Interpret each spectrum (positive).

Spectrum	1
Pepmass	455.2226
121.0610   37 (C6H10NaO+); 123.0415   100 (C5H8NaO2+); 137.0580   42; 179.0682   21; 181.0822   48 (C8H14NaO3+);
183.0600   21; 193.0838   50; 197.0775   40 (C8H14NaO4+); 209.0780   71 (C9H14NaO4+); 223.0929   40 (C10H16NaO4+);
237.1088   34 (C11H18NaO4+); 251.1245   27 (C12H20NaO4+); 267.1181   32 (C12H20NaO5+ (loss of C9H16O4)); 269.1390   21 (C14H21O5+ (loss of C7H15NaO4)); 295.1482   22 (C14H24NaO5+ (loss of C7H12O4));
325.1609   22; 453.2074   23; 455.2228   25 (C21H36NaO9+ (precursor))
//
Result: Tentative composition C21H36NaO9+. A better scan would help confirm this. Eluted at 11.5 min.

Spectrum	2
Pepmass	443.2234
123.0410   100 (C5H8NaO2+); 137.0570   35 (C6H10NaO2+); 179.1019   19; 181.0830   35 (C8H14NaO3+); 183.0624   36 (C7H12NaO4+);
193.0823   35 (C9H14NaO3+); 195.0998   42; 197.0782   31 (C8H14NaO4+); 209.0751   27; 221.1136   24 (C11H18NaO3+);
223.0935   23 (C10H16NaO4+); 237.1087   39 (C11H18NaO4+); 237.1453   18 (C12H22NaO3+); 251.1253   17 (C12H20NaO4+ (loss of C8H16O5)); 255.1185   56 (C11H20NaO5+ (loss of C9H16O4));
295.1495   18 (C14H24NaO5+ (loss of C6H12O4)); 311.1467   19 (C14H24NaO6+ (loss of C6H12O3)); 443.2247   29 (C20H36NaO9+ (precursor))
//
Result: Tentative composition C20H36NaO9+. A better scan would help confirm this. Eluted at 11.7 min.

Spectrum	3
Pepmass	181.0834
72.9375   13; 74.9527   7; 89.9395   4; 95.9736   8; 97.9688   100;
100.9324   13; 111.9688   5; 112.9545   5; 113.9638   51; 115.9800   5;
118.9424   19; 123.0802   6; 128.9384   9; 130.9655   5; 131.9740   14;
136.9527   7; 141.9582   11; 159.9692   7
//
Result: Likely inorganic or metal-containing ion. Eluted at 12.5 min.

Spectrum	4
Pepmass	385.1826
121.0621   43 (C6H10NaO+); 123.0408   64 (C5H8NaO2+); 125.0196   13 (C4H6NaO3+); 137.0571   27 (C6H10NaO2+); 138.0633   14;
177.0870   13 (C9H14NaO2+); 179.0686   17; 181.0831   41 (C8H14NaO3+); 183.0616   64 (C7H12NaO4+); 195.0976   21 (C9H16NaO3+ (loss of C8H14O5));
197.0780   30 (C8H14NaO4+ (loss of C9H16O4)); 223.0920   15 (C10H16NaO4+ (loss of C7H14O4)); 237.1065   21; 253.1039   20 (C11H18NaO5+ (loss of C6H12O3)); 255.1198   100;
295.1508   13; 383.1638   16; 383.2001   21
//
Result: Tentative composition C17H30NaO8+. Eluted at 11.6 min.

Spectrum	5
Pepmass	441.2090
123.0410   100 (C5H8NaO2+); 137.0561   30 (C6H10NaO2+); 177.0884   26 (C9H14NaO2+); 179.0663   24 (C8H12NaO3+); 181.0841   64;
183.0637   25; 193.0826   27 (C9H14NaO3+); 195.0978   34 (C9H16NaO3+); 197.0775   36 (C8H14NaO4+); 209.0776   41 (C9H14NaO4+);
223.0928   38 (C10H16NaO4+); 225.0740   21; 235.1302   31; 237.1081   49 (C11H18NaO4+); 251.1255   28;
255.1168   37; 267.1162   26; 295.1507   22 (C14H24NaO5+ (loss of C6H10O4))
//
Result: C20H34NaO9+; most likely C20H34O9 as [M+Na]+. No structure assigned. A better scan would help confirm this. Eluted at 11.7 min.

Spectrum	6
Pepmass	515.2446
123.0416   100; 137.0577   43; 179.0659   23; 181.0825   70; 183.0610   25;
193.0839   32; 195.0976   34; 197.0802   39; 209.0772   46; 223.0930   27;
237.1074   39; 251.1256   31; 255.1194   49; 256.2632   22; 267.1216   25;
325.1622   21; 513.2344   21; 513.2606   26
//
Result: Tentative composition C21H35N6O9+. This spectrum alone may not be enough to confirm it. Eluted at 11.4 min.

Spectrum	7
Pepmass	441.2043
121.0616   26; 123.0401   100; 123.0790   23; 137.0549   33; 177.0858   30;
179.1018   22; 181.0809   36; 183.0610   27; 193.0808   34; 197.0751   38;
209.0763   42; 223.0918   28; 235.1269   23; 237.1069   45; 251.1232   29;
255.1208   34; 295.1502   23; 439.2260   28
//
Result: Tentative composition C20H34NaO9+. A better scan would help confirm this. Some main peaks are unassigned, so the spectrum may be mixed. Eluted at 10.1 min.

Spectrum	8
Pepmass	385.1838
121.0622   26 (C6H10NaO+); 123.0420   80 (C5H8NaO2+); 137.0573   31 (C6H10NaO2+); 179.0677   30 (C8H12NaO3+); 181.0836   36 (C8H14NaO3+);
183.0629   63 (C7H12NaO4+); 195.0995   26; 197.0788   37; 211.0955   17; 223.0951   21 (C10H16NaO4+ (loss of C7H14O4));
237.1109   37 (C11H18NaO4+ (loss of C6H12O4)); 239.0898   16 (C10H16NaO5+ (loss of C7H14O3)); 251.1286   18 (C14H19O4+ (loss of C3H11NaO4)); 255.1200   100; 295.1489   15 (C14H24NaO5+ (loss of C3H6O3));
383.1712   15; 383.2017   24; 385.1854   22 (C17H30NaO8+ (precursor))
//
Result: Tentative composition C17H30NaO8+. Eluted at 12.1 min.

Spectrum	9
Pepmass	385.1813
121.0620   23 (C6H10NaO+); 123.0403   73 (C5H8NaO2+); 123.0801   13 (C8H11O+); 125.0207   13 (C4H6NaO3+); 137.0579   13;
163.0705   16; 181.0839   47; 183.0617   70 (C7H12NaO4+); 193.0824   12 (C9H14NaO3+ (loss of C8H16O5)); 195.0982   25 (C9H16NaO3+ (loss of C8H14O5));
197.0749   32; 209.0750   19; 223.0938   15 (C10H16NaO4+ (loss of C7H14O4)); 225.0720   12 (C9H14NaO5+ (loss of C8H16O3)); 237.1070   13 (C11H18NaO4+ (loss of C6H12O4));
253.1029   17 (C11H18NaO5+ (loss of C6H12O3)); 253.1410   15 (C12H22NaO4+ (loss of C5H8O4)); 255.1180   100 (C11H20NaO5+ (loss of C6H10O3))
//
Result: Tentative composition C17H30NaO8+. Eluted at 10.6 min.

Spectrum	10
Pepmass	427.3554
107.0851   6 (C8H11+); 109.1005   6 (C8H13+); 121.1015   9 (C9H13+); 123.0410   14; 123.0793   14 (C8H11O+);
137.0945   13 (C9H13O+); 139.0752   7 (C8H11O2+); 149.0961   12 (C10H13O+); 163.1110   7 (C11H15O+); 165.0902   100 (C10H13O2+);
166.0927   11; 175.1086   7; 177.0890   11 (C11H13O2+); 181.0839   10; 191.1049   19 (C12H15O2+);
203.1067   15 (C13H15O2+); 205.1206   18 (C13H17O2+); 219.1374   6 (C14H19O2+)
//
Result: C29H47O2+; most likely C29H46O2 as [M+H]+. No structure assigned. A better scan would help confirm this. Eluted at 8.2 min.
Chance of each structure for C29H46O2 [M+H]+: CC(C)=CCCC(C)=CCCC(C)CCCC1(C)CCc2c(C)c(O)c(C)c(C)c2O1, p=10%; Cc1c(C)c2c(c(C)c1O)CCC(C)(CCCC(C)CC=CC(C)C=CCC(C)C)O2, p=3%; not listed, p=87%

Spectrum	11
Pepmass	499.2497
123.0413   100 (C5H8NaO2+); 137.0569   36 (C6H10NaO2+); 177.0862   18; 179.0668   24 (C8H12NaO3+); 181.0830   51 (C8H14NaO3+);
193.0807   32; 195.0974   32 (C9H16NaO3+); 197.0787   31; 209.0782   30 (C9H14NaO4+); 211.0935   17 (C9H16NaO4+);
223.0933   24 (C10H16NaO4+); 237.1068   34; 251.1219   20; 253.1032   25; 255.1171   39 (C20H15+);
295.1532   29; 497.2633   22; 499.2474   20 (C23H40NaO10+ (precursor))
//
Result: Tentative composition C23H40NaO10+. A better scan would help confirm this. Eluted at 11.3 min.

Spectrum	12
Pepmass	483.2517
109.1017   36 (C8H13+); 121.0626   31 (C6H10NaO+); 123.0403   94 (C5H8NaO2+); 123.0806   32 (C8H11O+); 137.0562   50 (C6H10NaO2+);
179.0666   61 (C8H12NaO3+); 181.0829   84 (C8H14NaO3+); 183.0614   53 (C7H12NaO4+); 195.0983   56 (C9H16NaO3+); 197.0768   63 (C8H14NaO4+);
209.0787   59; 221.0766   36 (C10H14NaO4+); 223.0920   58 (C10H16NaO4+); 235.1296   43 (C12H20NaO3+); 237.1083   100 (C11H18NaO4+);
293.1685   33; 295.1476   45; 481.2607   34
//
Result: Tentative composition C23H40NaO9+. A better scan would help confirm this. Eluted at 9.3 min.

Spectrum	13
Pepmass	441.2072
123.0415   100 (C5H8NaO2+); 137.0566   49 (C6H10NaO2+); 179.0678   31 (C8H12NaO3+); 181.0817   61 (C8H14NaO3+); 183.0603   30;
193.0825   35 (C9H14NaO3+); 195.0996   25; 197.0778   50 (C8H14NaO4+); 209.0793   37; 223.0927   23 (C10H16NaO4+);
237.1075   64 (C11H18NaO4+); 251.1232   47 (C12H20NaO4+ (loss of C8H14O5)); 255.1191   39 (C11H20NaO5+ (loss of C9H14O4)); 267.1202   28; 295.1490   29 (C14H24NaO5+ (loss of C6H10O4));
309.1666   25 (C15H26NaO5+ (loss of C5H8O4)); 313.1638   28; 439.2283   32
//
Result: Tentative composition C20H34NaO9+. A better scan would help confirm this. Eluted at 10.6 min.

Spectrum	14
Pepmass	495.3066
81.0701   8 (C6H9+); 95.0831   5; 98.9843   29 (H4O4P+); 109.0994   5 (C8H13+); 123.0413   10;
123.1166   7 (C9H15+); 137.0573   6; 147.1144   4; 155.0092   100 (C3H8O5P+); 156.0131   5;
173.0200   11 (C3H10O6P+); 181.0816   8; 184.0721   11; 229.0458   6 (C6H14O7P+); 237.1074   6;
251.1243   5; 493.3322   4; 495.3026   10
//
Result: Tentatively the lipid LPG O-18:2 (C24H47O8P, [M+H]+). Eluted at 7.1 min.

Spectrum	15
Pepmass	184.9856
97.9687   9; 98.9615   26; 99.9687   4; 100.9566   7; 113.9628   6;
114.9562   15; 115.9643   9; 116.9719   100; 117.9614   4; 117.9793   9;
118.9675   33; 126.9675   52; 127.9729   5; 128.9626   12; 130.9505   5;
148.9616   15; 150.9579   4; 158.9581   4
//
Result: Likely inorganic or metal-containing ion. Eluted at 12.3 min.

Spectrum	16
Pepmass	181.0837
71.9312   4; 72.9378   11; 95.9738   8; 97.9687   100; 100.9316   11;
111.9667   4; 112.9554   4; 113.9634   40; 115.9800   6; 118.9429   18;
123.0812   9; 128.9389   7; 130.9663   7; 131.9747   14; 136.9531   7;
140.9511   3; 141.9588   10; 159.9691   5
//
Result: Likely inorganic or metal-containing ion. Eluted at 12.5 min.

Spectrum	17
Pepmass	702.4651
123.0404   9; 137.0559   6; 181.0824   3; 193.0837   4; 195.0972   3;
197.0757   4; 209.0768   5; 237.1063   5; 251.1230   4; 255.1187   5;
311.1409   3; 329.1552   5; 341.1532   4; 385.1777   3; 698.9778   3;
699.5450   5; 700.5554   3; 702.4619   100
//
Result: No annotation. Eluted at 10.0 min.

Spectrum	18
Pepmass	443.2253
121.0612   24 (C6H10NaO+); 123.0423   100; 137.0579   34; 165.0527   23 (C7H10NaO3+); 177.0874   27 (C9H14NaO2+);
179.0654   24; 181.0834   71 (C8H14NaO3+); 183.0617   42 (C7H12NaO4+); 195.0988   41 (C9H16NaO3+); 197.0776   53 (C8H14NaO4+);
209.0768   29 (C9H14NaO4+); 211.0931   27 (C9H16NaO4+); 223.0945   32; 237.1089   66 (C11H18NaO4+); 237.1452   30 (C12H22NaO3+);
255.1196   54 (C11H20NaO5+ (loss of C9H16O4)); 311.1435   29 (C14H24NaO6+ (loss of C6H12O3)); 443.2274   28 (C20H36NaO9+ (precursor))
//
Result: Tentative composition C20H36NaO9+. This ion alone may not settle the call. Eluted at 11.8 min.

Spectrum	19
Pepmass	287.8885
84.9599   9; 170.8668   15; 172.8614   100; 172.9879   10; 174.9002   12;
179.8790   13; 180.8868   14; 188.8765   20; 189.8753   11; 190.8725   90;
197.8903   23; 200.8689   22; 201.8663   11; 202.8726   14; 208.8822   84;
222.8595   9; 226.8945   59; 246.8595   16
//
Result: Likely inorganic or metal-containing ion. Eluted at 12.5 min.

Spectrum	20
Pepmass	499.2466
121.0624   23 (C6H10NaO+); 123.0413   100 (C5H8NaO2+); 123.0792   20; 137.0553   22; 165.0509   22 (C7H10NaO3+);
177.0862   20; 179.0671   24 (C8H12NaO3+); 181.0820   44 (C8H14NaO3+); 193.0821   25 (C9H14NaO3+); 195.0976   37 (C9H16NaO3+);
197.0760   41; 209.0760   22; 223.0929   22 (C10H16NaO4+); 237.1083   54 (C11H18NaO4+); 251.1259   26;
255.1185   37; 497.2685   23; 499.2419   22
//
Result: Tentative composition C23H40NaO10+. A better scan would help confirm this. Eluted at 10.2 min.

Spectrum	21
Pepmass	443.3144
95.0855   9 (C7H11+); 109.0646   8 (C7H9O+); 121.1012   10 (C9H13+); 123.0423   16 (C7H7O2+); 123.0789   18 (C8H11O+);
137.0549   8; 137.0953   7 (C9H13O+); 151.0745   100 (C9H11O2+); 152.0784   19; 165.0903   29 (C10H13O2+);
177.0888   14; 179.0684   7 (C10H11O3+); 181.0835   8; 191.1057   54 (C12H15O2+); 192.1092   8;
205.1210   54 (C13H17O2+); 206.1236   9; 237.1072   8
//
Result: [M+H]+ of C28H42O4; a weak lead is CC(=CCCC1(C)CCc2c(C)c(O)cc(C)c2O1)CCC=C(C)CCCC(C)C(=O)O or something close to it. Class: Prenol lipids. Eluted at 7.8 min.
Chance of each structure for C28H42O4 [M+H]+: CC(=CCCC1(C)CCc2c(C)c(O)cc(C)c2O1)CCC=C(C)CCCC(C)C(=O)O, p=8%; COc1cc(C)c2c(c1)CCC(C)(CCC=C(C)CCC=C(C)CCCC(C)C(=O)O)O2, p=8%; CC(=CCCC1(C)CCc2cc(O)c(C)c(C)c2O1)CCC=C(C)CCCC(C)C(=O)O (in silico), p=7%; COC(=O)C(C)CCCC(C)=CCCC(C)=CCCC1(C)CCc2cc(O)cc(C)c2O1, p=4%; not listed, p=73%

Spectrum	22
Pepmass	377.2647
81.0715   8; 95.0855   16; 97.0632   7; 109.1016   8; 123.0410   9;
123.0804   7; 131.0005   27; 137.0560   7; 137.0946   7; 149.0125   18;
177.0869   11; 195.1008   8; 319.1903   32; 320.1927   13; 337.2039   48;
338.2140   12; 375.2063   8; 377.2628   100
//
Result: Ion formula C21H38NaO4+; adduct and structure open. This ion alone may not settle the call. Eluted at 7.6 min.

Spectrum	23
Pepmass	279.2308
67.0541   11 (C5H7+); 79.0548   18 (C6H7+); 81.0702   74 (C6H9+ (loss of C12H22O2)); 91.0557   9 (C7H7+ (loss of C11H24O2)); 93.0695   11 (C7H9+ (loss of C11H22O2));
95.0855   100 (C7H11+ (loss of C11H20O2)); 107.0847   12 (C8H11+ (loss of C10H20O2)); 109.1005   64 (C8H13+ (loss of C10H18O2)); 121.1004   25 (C9H13+ (loss of C9H18O2)); 123.0811   23 (C8H11O+ (loss of C10H20O));
123.1169   28 (C9H15+ (loss of C9H16O2)); 131.0840   13 (C10H11+ (loss of C8H20O2)); 133.0995   10 (C10H13+ (loss of C8H18O2)); 135.1183   12; 147.1145   11;
159.1161   9; 163.1496   8 (C12H19+ (loss of C6H12O2)); 221.1132   15
//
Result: Probably FA 18:3, C18H30O2, as [M+H]+. Eluted at 7.7 min.

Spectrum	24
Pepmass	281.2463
69.0698   26 (C5H9+); 81.0699   65 (C6H9+); 83.0853   37 (C6H11+ (loss of C12H22O2)); 91.0545   38 (C7H7+ (loss of C11H26O2)); 93.0695   38 (C7H9+ (loss of C11H24O2));
95.0847   100 (C7H11+ (loss of C11H22O2)); 97.0641   22 (C6H9O+ (loss of C12H24O)); 97.1008   47 (C7H13+ (loss of C11H20O2)); 105.0687   41 (C8H9+ (loss of C10H24O2)); 107.0843   46 (C8H11+ (loss of C10H22O2));
109.1004   87 (C8H13+ (loss of C10H20O2)); 119.0851   76 (C9H11+ (loss of C9H22O2)); 121.0999   49 (C9H13+ (loss of C9H20O2)); 123.0801   30 (C8H11O+ (loss of C10H22O)); 133.1009   61 (C10H13+ (loss of C8H20O2));
135.1163   33 (C10H15+ (loss of C8H18O2)); 147.1162   55 (C11H15+ (loss of C7H18O2)); 161.1321   36
//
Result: Tentatively the lipid FA 18:1;O (C18H34O3, [M+H-H2O]+). Eluted at 8.0 min.

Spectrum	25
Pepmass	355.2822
81.0702   48 (C6H9+); 93.0695   27 (C7H9+); 95.0848   100 (C7H11+); 107.0847   22 (C8H11+); 109.1007   86 (C8H13+);
119.0847   29 (C9H11+); 121.1014   26 (C9H13+); 123.1166   31 (C9H15+); 133.1004   45 (C10H13+); 135.1171   27 (C10H15+);
147.1163   45 (C11H15+); 149.1310   20 (C11H17+); 161.1315   37 (C12H17+ (loss of C9H22O4)); 163.1485   30 (C12H19+ (loss of C9H20O4)); 175.1478   48 (C13H19+ (loss of C8H20O4));
245.2253   52 (C18H29+ (loss of C3H10O4)); 263.2349   70 (C18H31O+ (loss of C3H8O3)); 337.2696   18
//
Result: C21H39O4+; most likely C21H38O4 as [M+H]+. No structure assigned. Eluted at 7.5 min.

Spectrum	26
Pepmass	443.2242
121.0618   25 (C6H10NaO+); 123.0414   100 (C5H8NaO2+); 137.0559   34 (C6H10NaO2+); 179.0673   25 (C8H12NaO3+); 181.0826   63 (C8H14NaO3+);
183.0642   33; 197.0780   45 (C8H14NaO4+); 209.0788   39; 223.0940   31; 235.1303   26;
237.1095   51; 237.1489   29 (C14H21O3+); 239.0877   23 (C10H16NaO5+); 253.1034   22 (C11H18NaO5+ (loss of C9H18O4)); 255.1216   62;
295.1512   29 (C14H24NaO5+ (loss of C6H12O4)); 313.1610   21; 443.2215   32 (C20H36NaO9+ (precursor))
//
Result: Tentative composition C20H36NaO9+. This ion alone may not settle the call. Eluted at 11.9 min.

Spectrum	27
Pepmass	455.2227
121.0602   25; 123.0411   100 (C5H8NaO2+); 137.0569   38 (C6H10NaO2+); 179.0674   24 (C8H12NaO3+); 181.0826   41 (C8H14NaO3+);
193.0818   34 (C9H14NaO3+); 195.0970   34 (C9H16NaO3+); 197.0764   23 (C8H14NaO4+); 209.0773   54 (C9H14NaO4+); 223.0930   29 (C10H16NaO4+);
237.1085   25 (C11H18NaO4+); 267.1194   36 (C12H20NaO5+ (loss of C9H16O4)); 295.1495   25 (C14H24NaO5+ (loss of C7H12O4)); 323.1438   30 (C15H24NaO6+ (loss of C6H12O3)); 325.1621   39;
453.2094   28; 453.2386   33; 455.2247   34 (C21H36NaO9+ (precursor))
//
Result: C21H36NaO9+; most likely C21H36O9 as [M+Na]+. No structure assigned. A better scan would help confirm this. Eluted at 11.5 min.

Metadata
Sample origin: Mus musculus
Mass spectrometer: maXis
Preparation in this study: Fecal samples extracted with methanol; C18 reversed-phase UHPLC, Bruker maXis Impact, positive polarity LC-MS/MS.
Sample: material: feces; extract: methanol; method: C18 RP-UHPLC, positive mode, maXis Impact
Project: SEED Mouse Fecal
MassIVE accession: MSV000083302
